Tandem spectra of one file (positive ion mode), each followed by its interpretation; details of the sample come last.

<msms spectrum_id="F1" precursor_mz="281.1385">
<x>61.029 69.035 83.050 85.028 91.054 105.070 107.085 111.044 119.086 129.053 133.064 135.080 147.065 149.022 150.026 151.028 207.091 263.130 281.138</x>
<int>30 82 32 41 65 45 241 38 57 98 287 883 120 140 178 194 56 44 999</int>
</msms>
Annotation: Ion C15H21O5+, likely [M+H]+ of C15H20O5; structure open. Observed at 0.7 min.

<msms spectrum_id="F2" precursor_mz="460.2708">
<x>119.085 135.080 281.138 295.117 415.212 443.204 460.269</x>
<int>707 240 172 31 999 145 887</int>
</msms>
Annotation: Best ion formula, uncertain: C26H38NO6+. Observed at 0.8 min.

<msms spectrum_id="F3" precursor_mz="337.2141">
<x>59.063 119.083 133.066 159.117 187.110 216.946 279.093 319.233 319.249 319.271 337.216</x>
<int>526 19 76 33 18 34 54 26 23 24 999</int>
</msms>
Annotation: Best ion formula, uncertain: C18H34KO3+. This ion alone may not settle the call. Observed at 1.0 min.

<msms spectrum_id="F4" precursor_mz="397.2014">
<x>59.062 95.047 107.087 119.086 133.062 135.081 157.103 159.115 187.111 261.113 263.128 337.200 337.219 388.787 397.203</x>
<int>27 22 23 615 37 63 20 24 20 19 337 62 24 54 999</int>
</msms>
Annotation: The ion is C24H29O5+. Observed at 1.0 min.
Candidates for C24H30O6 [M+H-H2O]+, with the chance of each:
Dimethyldibenzylidene sorbitol, Cc1ccc(C2OC3COC(c4ccc(C)c(C)c4)OC3C(C(O)CO)O2)cc1C, p=0.21
Cc1ccc(C)c(C2OC3COC(c4cc(C)ccc4C)OC3C(C(O)CO)O2)c1, p=0.04
something else, p=0.75

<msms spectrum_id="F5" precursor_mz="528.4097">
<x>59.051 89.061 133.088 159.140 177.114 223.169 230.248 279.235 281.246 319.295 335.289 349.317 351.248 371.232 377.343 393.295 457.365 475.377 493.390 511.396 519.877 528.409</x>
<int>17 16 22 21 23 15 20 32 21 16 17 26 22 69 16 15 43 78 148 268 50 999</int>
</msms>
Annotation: Best ion formula, uncertain: C26H58NO9+. This scan alone may not settle the call. Observed at 1.0 min.

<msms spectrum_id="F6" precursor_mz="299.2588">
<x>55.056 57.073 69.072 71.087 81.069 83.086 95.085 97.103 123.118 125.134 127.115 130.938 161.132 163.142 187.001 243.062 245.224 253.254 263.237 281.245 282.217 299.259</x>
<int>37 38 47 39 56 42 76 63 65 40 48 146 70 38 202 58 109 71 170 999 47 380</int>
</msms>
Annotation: The ion is C18H35O3+. This scan alone may not settle the call. Observed at 1.0 min.

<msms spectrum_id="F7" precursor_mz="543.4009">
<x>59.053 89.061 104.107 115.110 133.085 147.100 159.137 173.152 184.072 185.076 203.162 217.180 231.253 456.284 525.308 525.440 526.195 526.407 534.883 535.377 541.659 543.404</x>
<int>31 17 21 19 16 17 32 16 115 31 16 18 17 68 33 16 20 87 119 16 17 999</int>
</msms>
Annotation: Low-mass fragments fit 104.107 C5H14NO+. Observed at 1.1 min.

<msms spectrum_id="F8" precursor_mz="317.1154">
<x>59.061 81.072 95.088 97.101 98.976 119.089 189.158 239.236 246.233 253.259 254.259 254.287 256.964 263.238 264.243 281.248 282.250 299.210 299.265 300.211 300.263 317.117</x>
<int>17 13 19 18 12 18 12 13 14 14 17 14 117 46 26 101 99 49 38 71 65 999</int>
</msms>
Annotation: Low-mass fragments fit 97.101 C7H13+. Observed at 1.3 min.

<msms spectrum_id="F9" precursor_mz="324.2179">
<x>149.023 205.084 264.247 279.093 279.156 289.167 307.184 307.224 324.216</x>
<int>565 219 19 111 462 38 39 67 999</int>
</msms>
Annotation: Best ion formula, uncertain: C18H30NO4+. This scan alone may not settle the call. Observed at 1.3 min.

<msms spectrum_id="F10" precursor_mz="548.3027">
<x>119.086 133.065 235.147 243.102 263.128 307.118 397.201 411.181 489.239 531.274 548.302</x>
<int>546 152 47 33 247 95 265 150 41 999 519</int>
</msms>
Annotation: Ion C33H42NO6+, likely [M+NH4]+ of C33H38O6; structure open. Observed at 2.1 min.

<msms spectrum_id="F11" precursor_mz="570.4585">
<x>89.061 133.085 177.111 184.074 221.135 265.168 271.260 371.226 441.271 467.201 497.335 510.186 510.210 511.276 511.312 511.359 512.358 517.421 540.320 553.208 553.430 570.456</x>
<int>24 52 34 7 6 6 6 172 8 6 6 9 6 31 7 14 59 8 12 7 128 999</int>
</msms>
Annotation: Ion C29H64NO9+, likely [M+NH4]+ of C29H60O9; structure open. This scan alone may not settle the call. Observed at 2.1 min.
Candidates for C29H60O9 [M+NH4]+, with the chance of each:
CCCCCCCCCCCC(C)OCCOCCOCCOCCOCCOCCOCCOCCO, p=0.19
CCCCCCCCCCCCCOCCOCCOCCOCCOCCOCCOCCOCCO, p=0.05
something else, p=0.76

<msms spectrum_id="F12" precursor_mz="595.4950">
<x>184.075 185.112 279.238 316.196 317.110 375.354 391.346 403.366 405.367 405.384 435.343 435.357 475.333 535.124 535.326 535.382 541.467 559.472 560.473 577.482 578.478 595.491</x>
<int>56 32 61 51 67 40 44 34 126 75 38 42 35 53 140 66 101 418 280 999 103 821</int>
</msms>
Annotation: Ion C36H67O6+, likely [M+H]+ of C36H66O6; structure open. This scan alone may not settle the call. Observed at 2.1 min.

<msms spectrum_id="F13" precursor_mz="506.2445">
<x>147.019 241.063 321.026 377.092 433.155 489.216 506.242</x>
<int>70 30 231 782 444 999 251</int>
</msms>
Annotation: Ion C23H42NO7P2+, likely [M+NH4]+ of C23H38O7P2; structure open. Observed at 2.3 min.
Candidates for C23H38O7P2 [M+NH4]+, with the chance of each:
CC(C)(C)c1cc(C(C)(C)C)c(OP2OCC3(CO2)COP(=O)(O)OC3)c(C(C)(C)C)c1 (in silico), p=0.18
something else, p=0.82

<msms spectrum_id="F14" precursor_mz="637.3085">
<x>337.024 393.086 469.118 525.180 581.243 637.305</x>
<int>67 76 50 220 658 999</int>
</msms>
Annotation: Best ion formula, uncertain: C33H51O8P2+. This ion alone may not settle the call. Observed at 2.6 min.

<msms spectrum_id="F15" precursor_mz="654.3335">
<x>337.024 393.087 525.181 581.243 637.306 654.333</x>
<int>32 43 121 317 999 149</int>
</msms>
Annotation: [M+NH4]+ of C33H50O8P2; best candidate, uncertain: CC(C)(C)c1ccc(OP2(=O)OCC3(CO2)COP(=O)(Oc2ccc(C(C)(C)C)cc2C(C)(C)C)OC3)c(C(C)(C)C)c1. Observed at 2.7 min.
Candidates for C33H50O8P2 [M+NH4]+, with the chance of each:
CC(C)(C)c1ccc(OP2(=O)OCC3(CO2)COP(=O)(Oc2ccc(C(C)(C)C)cc2C(C)(C)C)OC3)c(C(C)(C)C)c1, p=0.63
something else, p=0.37

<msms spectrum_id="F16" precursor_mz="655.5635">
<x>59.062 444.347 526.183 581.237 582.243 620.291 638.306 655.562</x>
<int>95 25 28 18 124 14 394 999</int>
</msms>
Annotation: The ion is C38H75N2O6+. This ion alone may not settle the call. Observed at 3.0 min.

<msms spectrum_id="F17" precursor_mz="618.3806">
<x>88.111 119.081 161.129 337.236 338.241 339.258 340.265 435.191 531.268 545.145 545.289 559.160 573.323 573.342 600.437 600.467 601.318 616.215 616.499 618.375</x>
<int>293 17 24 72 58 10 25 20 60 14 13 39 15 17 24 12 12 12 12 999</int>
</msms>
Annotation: Low-mass fragments fit 119.081 C4H11N2O2+, 88.111 C5H14N+. Observed at 3.1 min.

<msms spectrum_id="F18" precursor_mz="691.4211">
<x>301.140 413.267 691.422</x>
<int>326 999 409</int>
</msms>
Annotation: Best ion formula, uncertain: C40H60NaO8+. This scan alone may not settle the call. Observed at 3.4 min.

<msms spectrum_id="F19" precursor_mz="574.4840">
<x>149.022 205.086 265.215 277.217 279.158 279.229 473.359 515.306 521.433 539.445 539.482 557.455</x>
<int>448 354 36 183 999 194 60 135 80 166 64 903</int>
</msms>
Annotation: Best ion formula, uncertain: C36H64NO4+. Observed at 3.4 min.

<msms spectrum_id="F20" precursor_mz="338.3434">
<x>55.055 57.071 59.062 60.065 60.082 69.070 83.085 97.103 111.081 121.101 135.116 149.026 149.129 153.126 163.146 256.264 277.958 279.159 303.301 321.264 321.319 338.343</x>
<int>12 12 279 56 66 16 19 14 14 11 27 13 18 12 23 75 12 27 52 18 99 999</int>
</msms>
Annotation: Low-mass fragments fit 83.085 C6H11+, 69.070 C5H9+. Observed at 4.1 min.

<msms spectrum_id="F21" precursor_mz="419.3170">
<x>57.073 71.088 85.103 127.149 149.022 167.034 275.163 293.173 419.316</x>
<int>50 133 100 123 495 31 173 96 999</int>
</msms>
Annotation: Likely Diisononyl phthalate, CC(C)CCCCCCOC(=O)c1ccccc1C(=O)OCCCCCCC(C)C or a close isomer (C26H42O4, [M+H]+). Likely class: Benzene and substituted derivatives. Observed at 4.7 min.
Candidates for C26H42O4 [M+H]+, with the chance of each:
Diisononyl phthalate, CC(C)CCCCCCOC(=O)c1ccccc1C(=O)OCCCCCCC(C)C, p=0.76
Bis(3,5,5-trimethylhexyl) phthalate, CC(CCOC(=O)c1ccccc1C(=O)OCCC(C)CC(C)(C)C)CC(C)(C)C, p=0.08
something else, p=0.16

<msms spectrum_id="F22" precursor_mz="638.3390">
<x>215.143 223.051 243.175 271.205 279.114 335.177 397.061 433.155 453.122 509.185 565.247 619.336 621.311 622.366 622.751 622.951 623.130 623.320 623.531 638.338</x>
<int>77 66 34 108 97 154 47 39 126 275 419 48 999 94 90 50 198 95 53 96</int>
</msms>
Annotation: Best ion formula, uncertain: C33H54NO7P2+. Observed at 4.8 min.
Candidates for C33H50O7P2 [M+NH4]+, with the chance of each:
CC(C)(C)c1ccc(OP2OCC3(CO2)COP(=O)(Oc2ccc(C(C)(C)C)cc2C(C)(C)C)OC3)c(C(C)(C)C)c1, p=0.39
something else, p=0.61

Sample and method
Sample origin: Homo sapiens
Study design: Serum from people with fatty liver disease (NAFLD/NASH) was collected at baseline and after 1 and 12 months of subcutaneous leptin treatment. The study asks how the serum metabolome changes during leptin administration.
This injection: method: positive mode QTOF; clinical group: fatty liver disease (NAFLD); time: 1 month; treatment: subcutaneous leptin; material: serum
Title: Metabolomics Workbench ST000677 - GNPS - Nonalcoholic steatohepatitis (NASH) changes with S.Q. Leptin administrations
